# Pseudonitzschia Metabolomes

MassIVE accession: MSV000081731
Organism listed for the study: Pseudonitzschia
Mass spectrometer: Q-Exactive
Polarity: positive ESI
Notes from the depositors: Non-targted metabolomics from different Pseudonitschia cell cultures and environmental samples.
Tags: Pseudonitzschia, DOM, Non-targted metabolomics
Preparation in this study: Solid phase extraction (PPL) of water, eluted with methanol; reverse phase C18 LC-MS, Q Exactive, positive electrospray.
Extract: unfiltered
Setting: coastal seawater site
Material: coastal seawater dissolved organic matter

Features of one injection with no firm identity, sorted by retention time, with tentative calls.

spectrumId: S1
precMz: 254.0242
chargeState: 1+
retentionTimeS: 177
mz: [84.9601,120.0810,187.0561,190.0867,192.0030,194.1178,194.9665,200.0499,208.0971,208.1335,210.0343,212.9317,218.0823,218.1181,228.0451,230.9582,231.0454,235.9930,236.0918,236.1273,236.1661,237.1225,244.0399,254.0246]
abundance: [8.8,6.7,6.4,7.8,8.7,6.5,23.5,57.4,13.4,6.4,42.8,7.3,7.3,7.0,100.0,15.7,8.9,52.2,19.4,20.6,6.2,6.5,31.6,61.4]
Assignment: Unassigned.

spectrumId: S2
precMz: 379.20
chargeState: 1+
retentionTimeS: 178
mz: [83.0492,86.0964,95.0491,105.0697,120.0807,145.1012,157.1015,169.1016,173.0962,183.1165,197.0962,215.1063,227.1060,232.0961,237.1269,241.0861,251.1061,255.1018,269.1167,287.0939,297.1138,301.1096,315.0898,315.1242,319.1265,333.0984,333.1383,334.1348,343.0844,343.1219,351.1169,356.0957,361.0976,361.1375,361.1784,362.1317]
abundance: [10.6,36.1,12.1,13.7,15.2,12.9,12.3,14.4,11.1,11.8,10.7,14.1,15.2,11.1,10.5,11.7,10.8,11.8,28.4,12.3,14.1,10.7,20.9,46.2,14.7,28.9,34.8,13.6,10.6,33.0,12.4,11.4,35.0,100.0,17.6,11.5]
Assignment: Low-mass fragments fit 169.1016 C13H13+, 157.1015 C12H13+, 145.1012 C11H13+, 120.0807 C8H10N+, 105.0697 C8H9+, 86.0964 C5H12N+. Often a marker: 120.0807 (phenylalanine immonium), 86.0964 (leucine or isoleucine immonium); isomers are possible.

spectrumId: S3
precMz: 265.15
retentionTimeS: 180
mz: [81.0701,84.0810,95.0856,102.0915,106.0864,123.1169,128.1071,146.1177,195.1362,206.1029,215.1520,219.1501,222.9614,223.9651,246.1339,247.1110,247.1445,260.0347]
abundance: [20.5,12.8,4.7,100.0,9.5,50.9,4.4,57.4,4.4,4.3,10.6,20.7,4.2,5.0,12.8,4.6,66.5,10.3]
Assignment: Low-mass fragments fit 106.0864 C4H12NO2+, 84.0810 C5H10N+.

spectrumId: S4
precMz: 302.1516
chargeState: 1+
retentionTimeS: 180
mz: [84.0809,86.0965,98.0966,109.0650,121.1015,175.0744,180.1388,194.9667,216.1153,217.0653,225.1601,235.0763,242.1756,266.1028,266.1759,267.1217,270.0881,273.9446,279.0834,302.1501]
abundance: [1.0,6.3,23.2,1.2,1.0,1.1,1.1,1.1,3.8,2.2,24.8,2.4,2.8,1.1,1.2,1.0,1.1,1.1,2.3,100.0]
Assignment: Low-mass fragments fit 98.0966 C6H12N+, 86.0965 C5H12N+. Often a marker: 86.0965 (leucine or isoleucine immonium); isomers are possible.

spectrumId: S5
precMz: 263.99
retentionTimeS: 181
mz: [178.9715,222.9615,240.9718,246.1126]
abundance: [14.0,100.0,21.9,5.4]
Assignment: Likely inorganic or metal-containing ion.

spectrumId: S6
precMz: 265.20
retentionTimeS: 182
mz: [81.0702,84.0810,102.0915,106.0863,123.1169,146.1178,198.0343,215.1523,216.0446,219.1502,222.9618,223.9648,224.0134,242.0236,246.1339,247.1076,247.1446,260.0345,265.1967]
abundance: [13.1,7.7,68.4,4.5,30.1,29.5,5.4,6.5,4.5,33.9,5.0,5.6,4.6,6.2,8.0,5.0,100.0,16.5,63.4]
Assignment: Low-mass fragments fit 123.1169 C9H15+, 84.0810 C5H10N+, 81.0702 C6H9+.

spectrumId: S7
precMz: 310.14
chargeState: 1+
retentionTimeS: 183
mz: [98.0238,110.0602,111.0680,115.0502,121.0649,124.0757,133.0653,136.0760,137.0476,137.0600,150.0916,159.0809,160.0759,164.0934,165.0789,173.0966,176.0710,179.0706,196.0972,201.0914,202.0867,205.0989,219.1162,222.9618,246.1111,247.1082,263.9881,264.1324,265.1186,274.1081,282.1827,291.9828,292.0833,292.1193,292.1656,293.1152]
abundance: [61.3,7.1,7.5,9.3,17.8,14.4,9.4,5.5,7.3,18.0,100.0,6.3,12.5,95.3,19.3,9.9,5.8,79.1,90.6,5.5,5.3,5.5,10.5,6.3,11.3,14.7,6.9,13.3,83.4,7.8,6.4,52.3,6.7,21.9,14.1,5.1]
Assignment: Low-mass fragments fit 150.0916 C9H12NO+, 136.0760 C8H10NO+, 115.0502 C4H7N2O2+, 110.0602 C6H8NO+, 98.0238 C4H4NO2+.

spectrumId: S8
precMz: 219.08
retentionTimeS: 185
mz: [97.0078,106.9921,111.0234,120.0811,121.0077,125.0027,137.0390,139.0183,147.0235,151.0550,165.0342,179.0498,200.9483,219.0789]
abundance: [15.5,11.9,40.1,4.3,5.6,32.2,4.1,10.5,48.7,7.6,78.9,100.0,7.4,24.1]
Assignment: Unknown.

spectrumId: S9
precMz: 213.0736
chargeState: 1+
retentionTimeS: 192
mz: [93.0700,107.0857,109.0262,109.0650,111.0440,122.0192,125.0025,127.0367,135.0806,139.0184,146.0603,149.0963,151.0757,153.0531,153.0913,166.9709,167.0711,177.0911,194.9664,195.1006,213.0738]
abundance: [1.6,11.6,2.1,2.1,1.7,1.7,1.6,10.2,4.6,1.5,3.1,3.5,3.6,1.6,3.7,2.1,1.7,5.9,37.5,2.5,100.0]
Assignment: No confident match or formula.

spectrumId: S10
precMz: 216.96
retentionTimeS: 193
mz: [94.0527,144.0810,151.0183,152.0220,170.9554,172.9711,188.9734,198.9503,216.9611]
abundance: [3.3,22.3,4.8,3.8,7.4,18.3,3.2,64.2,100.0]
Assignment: No annotation.

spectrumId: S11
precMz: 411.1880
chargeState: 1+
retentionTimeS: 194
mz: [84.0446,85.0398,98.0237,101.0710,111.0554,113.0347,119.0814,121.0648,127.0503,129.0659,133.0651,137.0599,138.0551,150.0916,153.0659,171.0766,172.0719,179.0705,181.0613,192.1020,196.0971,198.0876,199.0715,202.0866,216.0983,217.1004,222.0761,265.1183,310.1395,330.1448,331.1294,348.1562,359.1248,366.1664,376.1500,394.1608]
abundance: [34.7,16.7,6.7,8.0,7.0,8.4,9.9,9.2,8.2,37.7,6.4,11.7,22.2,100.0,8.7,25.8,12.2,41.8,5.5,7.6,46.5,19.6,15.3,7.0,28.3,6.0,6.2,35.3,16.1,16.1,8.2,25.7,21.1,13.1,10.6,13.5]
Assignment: Low-mass fragments fit 171.0766 C7H11N2O3+, 129.0659 C5H9N2O2+, 127.0503 C5H7N2O2+, 119.0814 C4H11N2O2+, 113.0347 C4H5N2O2+, 111.0554 C5H7N2O+, 101.0710 C4H9N2O+, 98.0237 C4H4NO2+, 85.0398 C3H5N2O+, 84.0446 C4H6NO+. Often a marker: 84.0446 (glutamate or glutamine fragment); isomers are possible.

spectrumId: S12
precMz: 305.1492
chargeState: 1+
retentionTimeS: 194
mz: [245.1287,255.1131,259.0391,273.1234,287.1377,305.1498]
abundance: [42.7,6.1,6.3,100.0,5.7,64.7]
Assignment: Unassigned.

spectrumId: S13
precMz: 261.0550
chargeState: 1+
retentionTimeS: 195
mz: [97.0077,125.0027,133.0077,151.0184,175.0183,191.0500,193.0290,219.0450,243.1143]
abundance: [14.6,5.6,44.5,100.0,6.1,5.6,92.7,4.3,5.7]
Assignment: No confident match or formula.

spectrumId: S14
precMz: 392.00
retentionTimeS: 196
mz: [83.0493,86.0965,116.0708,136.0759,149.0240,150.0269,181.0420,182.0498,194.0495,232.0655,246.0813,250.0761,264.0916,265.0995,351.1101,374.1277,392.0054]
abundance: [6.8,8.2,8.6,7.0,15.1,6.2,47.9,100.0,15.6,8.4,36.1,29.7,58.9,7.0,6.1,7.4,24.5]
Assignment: Low-mass fragments fit 116.0708 C5H10NO2+, 86.0965 C5H12N+, 83.0493 C5H7O+.

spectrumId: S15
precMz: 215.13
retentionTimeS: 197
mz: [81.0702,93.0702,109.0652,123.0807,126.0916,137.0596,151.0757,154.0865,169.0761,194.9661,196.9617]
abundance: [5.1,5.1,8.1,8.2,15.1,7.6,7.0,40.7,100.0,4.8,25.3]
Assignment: Low-mass fragments fit 123.0807 C8H11O+, 109.0652 C7H9O+, 93.0702 C7H9+, 81.0702 C6H9+.
